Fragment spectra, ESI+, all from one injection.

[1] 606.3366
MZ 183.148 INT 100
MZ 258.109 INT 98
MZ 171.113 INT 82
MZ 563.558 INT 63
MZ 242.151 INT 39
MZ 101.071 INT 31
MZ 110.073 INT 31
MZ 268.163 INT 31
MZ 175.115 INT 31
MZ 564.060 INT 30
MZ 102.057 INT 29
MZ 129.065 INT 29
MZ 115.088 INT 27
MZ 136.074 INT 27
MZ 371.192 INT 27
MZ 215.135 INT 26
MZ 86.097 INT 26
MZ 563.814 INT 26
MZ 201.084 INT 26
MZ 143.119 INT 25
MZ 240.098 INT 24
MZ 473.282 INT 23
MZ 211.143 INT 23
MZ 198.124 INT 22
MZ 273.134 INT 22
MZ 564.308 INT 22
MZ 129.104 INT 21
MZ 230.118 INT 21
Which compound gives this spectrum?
Small ions: 171.113 C8H15N2O2+, 101.071 C4H9N2O+, 86.097 C5H12N+. No confident formula. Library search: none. It comes off at 227 s.

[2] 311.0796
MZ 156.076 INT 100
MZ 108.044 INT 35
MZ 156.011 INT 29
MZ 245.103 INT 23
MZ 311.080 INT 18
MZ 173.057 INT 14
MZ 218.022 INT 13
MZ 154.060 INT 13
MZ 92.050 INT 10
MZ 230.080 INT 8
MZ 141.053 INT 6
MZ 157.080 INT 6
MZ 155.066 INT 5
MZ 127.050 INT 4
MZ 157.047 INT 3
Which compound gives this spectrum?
[M+H]+ of C12H14N4O4S, probably Sulfadimethoxine, COc1cc(NS(=O)(=O)c2ccc(N)cc2)nc(OC)n1. Likely class: Benzene and substituted derivatives. Confidence 0.79. It comes off at 228 s.
Peak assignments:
  m/z 92.050 C6H6N+ (piece *c1ccc(N)cc1)
  m/z 108.044 C6H6NO+
  m/z 127.050 C5H7N2O2+
  m/z 154.060 C6H8N3O2+ (piece *Nc1cc(OC)nc(OC)n1)
  m/z 156.011 C6H6NO2S+ (piece *S(=O)(=O)c1ccc(N)cc1)
  m/z 156.076 C6H10N3O2+ (piece *Nc1cc(OC)nc(OC)n1)
  m/z 173.057 C9H7N3O+•
  m/z 218.022 C6H8N3O4S+ (piece *S(=O)(=O)Nc1cc(OC)nc(OC)n1)
  m/z 245.103 C12H13N4O2+ loss of H2O2S
  m/z 311.080 C12H15N4O4S+ (precursor)
Candidates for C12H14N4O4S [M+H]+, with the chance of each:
  Sulfadimethoxine, COc1cc(NS(=O)(=O)c2ccc(N)cc2)nc(OC)n1: 0.79
  sulphamoprine, COc1cc(OC)nc(NS(=O)(=O)c2ccc(N)cc2)n1: 0.09
  Sulfadoxine, COc1ncnc(NS(=O)(=O)c2ccc(N)cc2)c1OC: 0.05
  not listed: 0.07

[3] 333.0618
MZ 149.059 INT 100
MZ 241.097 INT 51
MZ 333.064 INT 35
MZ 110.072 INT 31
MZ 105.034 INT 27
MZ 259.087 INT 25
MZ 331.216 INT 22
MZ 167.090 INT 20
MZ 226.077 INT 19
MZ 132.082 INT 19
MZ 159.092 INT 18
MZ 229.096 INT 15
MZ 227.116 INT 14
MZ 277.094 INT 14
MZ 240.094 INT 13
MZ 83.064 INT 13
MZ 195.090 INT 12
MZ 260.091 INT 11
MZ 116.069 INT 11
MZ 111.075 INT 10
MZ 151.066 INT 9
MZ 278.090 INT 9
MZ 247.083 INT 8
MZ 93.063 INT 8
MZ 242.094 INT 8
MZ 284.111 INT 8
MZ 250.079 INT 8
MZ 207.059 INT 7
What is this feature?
[M+Na]+ of C12H14N4O4S, probably Sulfadimethoxine, COc1cc(NS(=O)(=O)c2ccc(N)cc2)nc(OC)n1. Likely class: Benzene and substituted derivatives. Another ion of the same compound would help confirm this. Confidence 0.73. It comes off at 230 s.
Peak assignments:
  m/z 105.034 C7H5O+
  m/z 110.072 C5H8N3+
  m/z 149.059 C9H9O2+
  m/z 159.092 C10H11N2+
  m/z 195.090 C11H12N2Na+
  m/z 226.077 C10H14N2O2S+•
  m/z 247.083 C11H11N4O3+ loss of CH3NaOS
  m/z 333.064 C12H14N4NaO4S+ (precursor)

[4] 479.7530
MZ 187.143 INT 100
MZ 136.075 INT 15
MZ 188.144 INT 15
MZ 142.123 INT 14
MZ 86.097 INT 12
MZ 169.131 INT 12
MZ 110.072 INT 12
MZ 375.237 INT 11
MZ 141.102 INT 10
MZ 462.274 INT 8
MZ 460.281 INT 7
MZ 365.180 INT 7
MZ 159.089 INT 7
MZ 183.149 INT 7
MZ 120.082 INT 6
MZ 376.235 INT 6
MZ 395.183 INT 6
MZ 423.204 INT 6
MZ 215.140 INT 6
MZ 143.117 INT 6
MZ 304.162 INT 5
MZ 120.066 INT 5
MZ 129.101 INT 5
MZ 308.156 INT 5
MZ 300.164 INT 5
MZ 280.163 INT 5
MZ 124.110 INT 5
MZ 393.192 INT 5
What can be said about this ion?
Small ions: 141.102 C7H13N2O+, 136.075 C8H10NO+. No confident formula. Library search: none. It comes off at 232 s.

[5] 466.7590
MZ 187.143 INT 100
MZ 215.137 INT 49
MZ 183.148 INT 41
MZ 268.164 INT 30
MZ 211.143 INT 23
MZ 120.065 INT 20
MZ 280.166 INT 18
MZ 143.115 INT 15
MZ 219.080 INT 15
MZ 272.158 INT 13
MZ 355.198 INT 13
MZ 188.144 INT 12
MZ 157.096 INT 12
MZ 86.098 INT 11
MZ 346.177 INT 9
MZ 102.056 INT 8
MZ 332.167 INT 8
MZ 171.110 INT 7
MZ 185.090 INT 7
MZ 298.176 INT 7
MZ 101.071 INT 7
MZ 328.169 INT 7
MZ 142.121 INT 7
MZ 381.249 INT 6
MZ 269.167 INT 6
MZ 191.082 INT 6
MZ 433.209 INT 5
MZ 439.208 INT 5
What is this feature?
Small ions: 120.065 C4H10NO3+, 101.071 C4H9N2O+. No confident formula. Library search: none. It comes off at 233 s.

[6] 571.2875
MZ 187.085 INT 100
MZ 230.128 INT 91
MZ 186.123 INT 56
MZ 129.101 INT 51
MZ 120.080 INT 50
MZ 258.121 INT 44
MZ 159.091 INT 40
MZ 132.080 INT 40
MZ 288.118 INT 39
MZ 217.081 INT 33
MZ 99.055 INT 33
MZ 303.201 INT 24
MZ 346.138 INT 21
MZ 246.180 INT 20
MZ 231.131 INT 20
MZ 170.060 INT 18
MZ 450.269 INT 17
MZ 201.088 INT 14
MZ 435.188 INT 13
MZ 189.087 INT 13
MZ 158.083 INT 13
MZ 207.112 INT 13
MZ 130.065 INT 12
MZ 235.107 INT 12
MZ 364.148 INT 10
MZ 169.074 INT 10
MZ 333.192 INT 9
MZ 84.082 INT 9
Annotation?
Small ions: 159.091 C10H11N2+, 132.080 C9H10N+, 130.065 C9H8N+, 120.080 C8H10N+, 99.055 C4H7N2O+. No confident formula. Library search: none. It comes off at 234 s.

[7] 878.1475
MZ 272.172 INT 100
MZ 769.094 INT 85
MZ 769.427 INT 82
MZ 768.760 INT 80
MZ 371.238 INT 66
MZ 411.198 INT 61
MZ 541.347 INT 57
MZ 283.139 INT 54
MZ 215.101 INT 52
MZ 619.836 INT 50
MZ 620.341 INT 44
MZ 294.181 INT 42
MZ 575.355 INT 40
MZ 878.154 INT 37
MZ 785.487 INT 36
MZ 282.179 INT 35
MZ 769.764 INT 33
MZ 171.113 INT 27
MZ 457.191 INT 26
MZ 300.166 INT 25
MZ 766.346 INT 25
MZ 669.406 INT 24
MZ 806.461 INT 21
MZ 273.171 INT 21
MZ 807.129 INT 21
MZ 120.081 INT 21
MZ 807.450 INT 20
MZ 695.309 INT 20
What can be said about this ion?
Small ions: 120.081 C8H10N+. No confident formula. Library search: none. It comes off at 236 s.

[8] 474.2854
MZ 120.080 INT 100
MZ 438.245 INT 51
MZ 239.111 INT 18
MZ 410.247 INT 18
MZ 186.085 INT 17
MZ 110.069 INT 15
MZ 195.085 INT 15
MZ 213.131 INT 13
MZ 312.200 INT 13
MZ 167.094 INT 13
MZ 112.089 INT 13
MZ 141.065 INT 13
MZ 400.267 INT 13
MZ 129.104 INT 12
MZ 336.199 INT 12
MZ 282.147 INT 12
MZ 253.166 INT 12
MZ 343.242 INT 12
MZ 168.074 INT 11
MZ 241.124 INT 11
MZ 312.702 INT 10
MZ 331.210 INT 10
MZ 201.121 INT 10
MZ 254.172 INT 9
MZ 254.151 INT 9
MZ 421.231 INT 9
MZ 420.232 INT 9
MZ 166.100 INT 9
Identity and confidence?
Ion formula probably C28H36N5O2+. It comes off at 236 s.

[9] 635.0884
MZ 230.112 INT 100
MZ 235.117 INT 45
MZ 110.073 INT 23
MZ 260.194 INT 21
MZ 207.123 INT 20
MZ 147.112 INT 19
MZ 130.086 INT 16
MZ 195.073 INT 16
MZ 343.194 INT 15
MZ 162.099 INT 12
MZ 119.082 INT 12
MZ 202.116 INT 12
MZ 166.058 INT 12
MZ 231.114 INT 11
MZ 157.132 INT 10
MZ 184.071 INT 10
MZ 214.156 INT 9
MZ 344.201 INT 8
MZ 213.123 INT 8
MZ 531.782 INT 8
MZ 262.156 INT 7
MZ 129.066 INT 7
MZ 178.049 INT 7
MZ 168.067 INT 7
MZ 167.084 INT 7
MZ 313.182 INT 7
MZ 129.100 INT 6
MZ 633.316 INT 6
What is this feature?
Small ions: 130.086 C6H12NO2+, 129.066 C5H9N2O2+, 119.082 C4H11N2O2+. No confident formula. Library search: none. It comes off at 236 s.

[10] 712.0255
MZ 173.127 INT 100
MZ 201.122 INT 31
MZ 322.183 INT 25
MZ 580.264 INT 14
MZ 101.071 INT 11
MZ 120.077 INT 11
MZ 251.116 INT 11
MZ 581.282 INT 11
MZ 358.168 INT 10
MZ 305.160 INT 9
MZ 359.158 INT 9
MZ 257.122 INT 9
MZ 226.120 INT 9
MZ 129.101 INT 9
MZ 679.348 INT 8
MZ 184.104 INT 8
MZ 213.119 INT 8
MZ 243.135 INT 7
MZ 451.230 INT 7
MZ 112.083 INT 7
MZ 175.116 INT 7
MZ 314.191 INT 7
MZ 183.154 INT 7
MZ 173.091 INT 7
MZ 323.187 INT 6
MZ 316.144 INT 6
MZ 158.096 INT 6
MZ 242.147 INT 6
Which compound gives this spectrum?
Small ions: 173.091 C7H13N2O3+, 158.096 C11H12N+, 101.071 C4H9N2O+. No confident formula. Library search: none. It comes off at 237 s.

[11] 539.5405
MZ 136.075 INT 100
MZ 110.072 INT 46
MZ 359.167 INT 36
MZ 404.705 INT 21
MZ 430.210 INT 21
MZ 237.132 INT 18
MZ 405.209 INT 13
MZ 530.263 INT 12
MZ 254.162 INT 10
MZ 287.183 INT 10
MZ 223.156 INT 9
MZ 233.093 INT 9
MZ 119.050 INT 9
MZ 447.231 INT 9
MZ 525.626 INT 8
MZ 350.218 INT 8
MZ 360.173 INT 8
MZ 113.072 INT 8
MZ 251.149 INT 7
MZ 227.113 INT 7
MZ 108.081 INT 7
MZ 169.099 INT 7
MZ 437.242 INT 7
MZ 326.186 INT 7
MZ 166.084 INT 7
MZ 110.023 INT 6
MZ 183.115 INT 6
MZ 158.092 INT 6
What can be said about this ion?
Small ions: 158.092 C6H12N3O2+, 110.023 C5H4NO2+, 108.081 C7H10N+. No confident formula. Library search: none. It comes off at 238 s.

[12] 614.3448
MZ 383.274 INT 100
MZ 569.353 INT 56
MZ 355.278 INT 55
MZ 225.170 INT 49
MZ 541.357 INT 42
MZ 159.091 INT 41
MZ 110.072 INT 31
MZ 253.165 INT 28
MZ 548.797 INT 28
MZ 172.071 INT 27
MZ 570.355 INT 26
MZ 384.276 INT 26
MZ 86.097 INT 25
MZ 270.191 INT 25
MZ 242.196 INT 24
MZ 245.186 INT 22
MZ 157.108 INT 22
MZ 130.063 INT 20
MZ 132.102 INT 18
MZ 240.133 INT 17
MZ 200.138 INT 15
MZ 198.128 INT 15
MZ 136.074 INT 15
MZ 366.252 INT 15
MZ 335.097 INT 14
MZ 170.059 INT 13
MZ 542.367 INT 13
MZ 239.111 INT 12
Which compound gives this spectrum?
Small ions: 172.071 C6H10N3O3+, 159.091 C10H11N2+, 157.108 C6H13N4O+, 132.102 C6H14NO2+. No confident formula. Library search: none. It comes off at 239 s.

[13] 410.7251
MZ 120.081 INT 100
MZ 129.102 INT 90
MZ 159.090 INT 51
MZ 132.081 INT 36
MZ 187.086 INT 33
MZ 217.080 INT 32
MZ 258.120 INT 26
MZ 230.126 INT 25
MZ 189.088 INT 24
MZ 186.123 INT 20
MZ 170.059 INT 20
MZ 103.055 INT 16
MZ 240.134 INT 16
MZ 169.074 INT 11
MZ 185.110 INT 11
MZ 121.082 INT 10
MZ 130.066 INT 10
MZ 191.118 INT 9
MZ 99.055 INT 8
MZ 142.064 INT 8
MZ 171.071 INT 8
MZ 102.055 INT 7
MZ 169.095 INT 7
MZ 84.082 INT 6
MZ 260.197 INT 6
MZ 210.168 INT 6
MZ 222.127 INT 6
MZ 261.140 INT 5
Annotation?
Small ions: 142.064 C10H8N+, 132.081 C9H10N+, 120.081 C8H10N+, 102.055 C4H8NO2+, 99.055 C4H7N2O+. No confident formula. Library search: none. It comes off at 241 s.

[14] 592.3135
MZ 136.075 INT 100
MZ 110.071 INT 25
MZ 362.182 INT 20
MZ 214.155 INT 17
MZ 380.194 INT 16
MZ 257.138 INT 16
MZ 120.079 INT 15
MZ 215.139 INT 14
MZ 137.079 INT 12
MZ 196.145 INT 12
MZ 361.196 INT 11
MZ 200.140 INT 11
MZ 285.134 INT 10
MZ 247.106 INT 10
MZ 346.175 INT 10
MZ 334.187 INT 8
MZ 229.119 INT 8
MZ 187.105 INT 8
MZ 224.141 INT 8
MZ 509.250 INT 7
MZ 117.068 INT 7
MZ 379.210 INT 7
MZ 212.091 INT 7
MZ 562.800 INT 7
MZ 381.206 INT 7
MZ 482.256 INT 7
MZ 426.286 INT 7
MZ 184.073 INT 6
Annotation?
Small ions: 136.075 C8H10NO+, 110.071 C5H8N3+. No confident formula. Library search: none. It comes off at 241 s.

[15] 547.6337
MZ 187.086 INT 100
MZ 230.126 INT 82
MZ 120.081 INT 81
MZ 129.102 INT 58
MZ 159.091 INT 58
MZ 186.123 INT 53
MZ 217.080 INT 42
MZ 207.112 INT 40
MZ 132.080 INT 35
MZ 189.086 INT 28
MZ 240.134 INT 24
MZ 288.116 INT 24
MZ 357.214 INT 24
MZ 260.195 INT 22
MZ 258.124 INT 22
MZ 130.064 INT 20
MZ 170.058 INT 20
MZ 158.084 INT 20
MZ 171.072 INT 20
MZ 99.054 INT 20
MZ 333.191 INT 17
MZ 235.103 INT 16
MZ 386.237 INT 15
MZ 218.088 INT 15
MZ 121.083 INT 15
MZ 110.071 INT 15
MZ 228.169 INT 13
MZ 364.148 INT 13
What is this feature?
Small ions: 159.091 C10H11N2+, 132.080 C9H10N+, 129.102 C6H13N2O+, 120.081 C8H10N+, 110.071 C5H8N3+. No confident formula. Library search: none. It comes off at 241 s.

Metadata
Organism or sample type: Mus musculus
Acquired on: impact
Method: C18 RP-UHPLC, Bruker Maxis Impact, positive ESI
Extract: methanol-water (1:1)
Health: colorectal cancer
Material: caecum tissue
Study: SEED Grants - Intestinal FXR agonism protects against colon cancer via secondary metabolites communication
